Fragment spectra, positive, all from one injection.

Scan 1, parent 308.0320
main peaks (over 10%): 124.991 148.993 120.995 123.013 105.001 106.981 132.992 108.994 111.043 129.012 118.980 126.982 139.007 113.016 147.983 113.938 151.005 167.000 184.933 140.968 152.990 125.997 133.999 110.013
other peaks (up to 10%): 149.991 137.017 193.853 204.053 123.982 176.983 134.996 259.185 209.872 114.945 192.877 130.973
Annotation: Probably not a sample metabolite as such: calcium adduct ion, CaC5H18NO9S+. RT 1.0 min.

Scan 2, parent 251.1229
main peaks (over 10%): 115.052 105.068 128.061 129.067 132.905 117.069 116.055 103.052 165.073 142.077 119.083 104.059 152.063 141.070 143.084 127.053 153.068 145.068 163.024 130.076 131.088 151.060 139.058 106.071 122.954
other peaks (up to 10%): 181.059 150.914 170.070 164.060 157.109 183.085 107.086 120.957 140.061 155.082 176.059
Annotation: Losses from the precursor: C5H8O4 to 119.083. By mass alone: 107.086 C8H11+. RT 3.4 min.

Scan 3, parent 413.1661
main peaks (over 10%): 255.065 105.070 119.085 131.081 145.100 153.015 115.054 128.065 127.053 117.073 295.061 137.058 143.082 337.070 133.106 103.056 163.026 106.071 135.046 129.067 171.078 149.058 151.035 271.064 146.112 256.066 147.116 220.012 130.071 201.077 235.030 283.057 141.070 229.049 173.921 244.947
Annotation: By mass alone: 119.085 C9H11+, 115.054 C9H7+, 105.070 C8H9+. RT 3.5 min.

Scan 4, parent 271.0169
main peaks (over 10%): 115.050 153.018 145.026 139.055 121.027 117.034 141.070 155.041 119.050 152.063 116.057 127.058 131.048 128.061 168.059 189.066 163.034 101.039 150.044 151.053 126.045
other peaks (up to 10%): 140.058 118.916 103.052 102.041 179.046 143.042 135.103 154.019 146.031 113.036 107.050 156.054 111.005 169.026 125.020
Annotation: By mass alone: 101.039 C8H5+. RT 3.6 min.

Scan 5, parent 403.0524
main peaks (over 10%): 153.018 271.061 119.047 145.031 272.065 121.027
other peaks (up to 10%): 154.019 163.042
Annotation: Formula candidates: C17H15N4O4S2+ (98% of fragment height). RT 3.7 min.

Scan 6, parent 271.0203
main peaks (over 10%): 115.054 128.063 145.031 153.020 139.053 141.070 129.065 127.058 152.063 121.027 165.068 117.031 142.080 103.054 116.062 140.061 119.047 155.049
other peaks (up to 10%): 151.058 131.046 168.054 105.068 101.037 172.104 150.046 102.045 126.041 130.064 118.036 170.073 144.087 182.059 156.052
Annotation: Formula candidates: C10H11N2O3S2+ (62% of fragment height). By mass alone: 115.054 C9H7+. RT 3.8 min.

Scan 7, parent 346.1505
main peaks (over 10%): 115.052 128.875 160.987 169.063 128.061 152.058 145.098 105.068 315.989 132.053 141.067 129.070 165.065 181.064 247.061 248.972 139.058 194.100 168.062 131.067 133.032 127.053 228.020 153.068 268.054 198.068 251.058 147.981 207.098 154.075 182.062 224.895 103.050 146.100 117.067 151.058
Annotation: By mass alone: 103.050 C3H7N2O2+. RT 3.9 min.

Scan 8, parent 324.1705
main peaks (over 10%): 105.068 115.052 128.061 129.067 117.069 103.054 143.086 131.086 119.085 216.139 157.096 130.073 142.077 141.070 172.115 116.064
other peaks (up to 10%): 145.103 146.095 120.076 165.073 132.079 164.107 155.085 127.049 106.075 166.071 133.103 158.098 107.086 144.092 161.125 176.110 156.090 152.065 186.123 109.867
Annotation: By mass alone: 143.086 C11H11+, 131.086 C10H11+, 119.085 C9H11+. RT 4.0 min.

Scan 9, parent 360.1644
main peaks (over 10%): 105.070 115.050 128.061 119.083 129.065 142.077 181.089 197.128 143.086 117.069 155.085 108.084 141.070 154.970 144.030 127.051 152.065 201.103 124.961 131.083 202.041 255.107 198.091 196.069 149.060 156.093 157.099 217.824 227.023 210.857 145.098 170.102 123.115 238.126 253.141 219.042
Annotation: Best ion formula, uncertain: C16H26NO8+. This spectrum alone may not be enough to confirm it. Some main peaks are unassigned, so the spectrum may be mixed. RT 4.1 min.

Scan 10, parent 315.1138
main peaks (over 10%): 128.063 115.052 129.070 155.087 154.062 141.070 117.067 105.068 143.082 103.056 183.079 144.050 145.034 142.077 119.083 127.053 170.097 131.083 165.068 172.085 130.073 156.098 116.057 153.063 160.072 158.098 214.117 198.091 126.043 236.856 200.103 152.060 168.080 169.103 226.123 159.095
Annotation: Peaks explained: 143.082 C6H11N2O2+, 141.070 C11H9+, 117.067 C4H9N2O2+. C17H19N2O2S+; most likely C17H18N2O2S as [M+H]+. No structure assigned. RT 4.2 min.

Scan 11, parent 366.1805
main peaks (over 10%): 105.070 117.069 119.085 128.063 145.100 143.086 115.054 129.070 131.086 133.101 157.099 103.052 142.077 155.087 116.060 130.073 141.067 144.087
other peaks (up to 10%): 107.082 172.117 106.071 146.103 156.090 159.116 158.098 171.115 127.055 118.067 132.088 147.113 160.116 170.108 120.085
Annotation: By mass alone: 143.086 C11H11+, 119.085 C9H11+, 105.070 C8H9+. RT 4.2 min.

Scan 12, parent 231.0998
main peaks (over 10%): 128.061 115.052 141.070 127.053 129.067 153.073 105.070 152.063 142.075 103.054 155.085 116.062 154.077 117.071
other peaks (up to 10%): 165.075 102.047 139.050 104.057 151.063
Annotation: Assigned ions: 155.085 C12H11+, 141.070 C11H9+, 127.053 C10H7+, 117.071 C9H9+, 105.070 C8H9+, 103.054 C8H7+. Composition C14H15O3+; not identified further. RT 4.3 min.

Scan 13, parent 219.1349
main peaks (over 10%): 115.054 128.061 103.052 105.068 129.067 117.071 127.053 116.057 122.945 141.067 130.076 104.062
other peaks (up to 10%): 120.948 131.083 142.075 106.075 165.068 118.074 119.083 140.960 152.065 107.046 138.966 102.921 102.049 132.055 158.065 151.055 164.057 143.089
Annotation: Assigned ions: 117.071 C9H9+, 107.046 C5H8NaO+. Best ion formula, uncertain: C12H20NaO2+. RT 4.3 min.

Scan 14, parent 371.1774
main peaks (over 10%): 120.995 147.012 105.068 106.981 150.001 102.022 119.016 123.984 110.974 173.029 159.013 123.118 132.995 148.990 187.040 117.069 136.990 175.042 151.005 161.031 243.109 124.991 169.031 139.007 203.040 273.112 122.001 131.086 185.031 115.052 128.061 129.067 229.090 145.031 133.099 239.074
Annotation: By mass alone: 131.086 C10H11+, 123.118 C9H15+. RT 4.5 min.

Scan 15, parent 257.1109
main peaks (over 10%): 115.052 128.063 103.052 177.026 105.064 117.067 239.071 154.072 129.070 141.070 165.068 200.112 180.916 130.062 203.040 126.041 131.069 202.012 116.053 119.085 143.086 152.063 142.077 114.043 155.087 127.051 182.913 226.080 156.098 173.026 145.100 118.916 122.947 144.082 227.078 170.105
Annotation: By mass alone: 143.086 C11H11+, 141.070 C11H9+, 119.085 C9H11+. RT 4.5 min.

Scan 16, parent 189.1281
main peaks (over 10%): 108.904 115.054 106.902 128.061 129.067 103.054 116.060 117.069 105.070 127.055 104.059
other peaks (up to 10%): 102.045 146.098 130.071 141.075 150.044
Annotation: By mass alone: 146.098 C10H12N+, 115.054 C9H7+, 105.070 C8H9+. RT 4.5 min.

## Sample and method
Source: Tasmannia piperita
Mass spectrometer: Xevo G2 XS Tof
Preparation in this study: Plant extract analysed by UPLC-QTOF (Xevo G2 XS) in data-dependent acquisition mode.
Material: plant extract
Dataset: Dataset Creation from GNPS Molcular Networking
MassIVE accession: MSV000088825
